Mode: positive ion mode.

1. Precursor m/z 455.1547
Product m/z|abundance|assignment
109.0651|329|C7H9O+
179.0703|314|C10H11O3+
201.0914|313|C13H13O2+
215.1070|344|C14H15O2+
227.1069|450|C15H15O2+
229.0865|361|C14H13O3+
229.1228|361|C15H17O2+
243.1019|415|C15H15O3+
259.0965|335|C15H15O4+
271.0965|419|C16H15O4+
285.1123|516|C17H17O4+
299.0914|344|
313.1067|512|C18H17O5+
317.1385|329|C18H21O5+
327.0860|457|C18H15O6+
327.1229|374|C19H19O5+
331.0819|383|
331.1185|576|C18H19O6+
341.1019|383|C19H17O6+
345.0970|465|C18H17O7+
345.1339|457|C19H21O6+
359.1128|577|C19H19O7+ loss of C2H8O4
363.1075|406|C18H19O8+ loss of C3H8O3
373.1284|515|C20H21O7+ loss of CH6O4
377.1244|532|C19H21O8+ loss of C2H6O3
387.1085|400|C20H19O8+ loss of CH8O3
391.1036|651|C19H19O9+ loss of C2H8O2
391.1344|651|
401.1231|369|C21H21O8+ loss of 3 H2O
405.1208|478|
409.1124|446|C19H21O10+ loss of C2H6O
419.0982|504|
419.1349|806|C21H23O9+ loss of 2 H2O
423.1353|386|
437.1079|477|
437.1498|1000|
Call: Ion formula probably C21H27O11+. Retention 11.1 min.

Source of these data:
Source given for the study: environmental samples
Extract: PPL solid-phase extraction
Material: algae extract 15% in marine DOM
Method: laboratory 24
Title: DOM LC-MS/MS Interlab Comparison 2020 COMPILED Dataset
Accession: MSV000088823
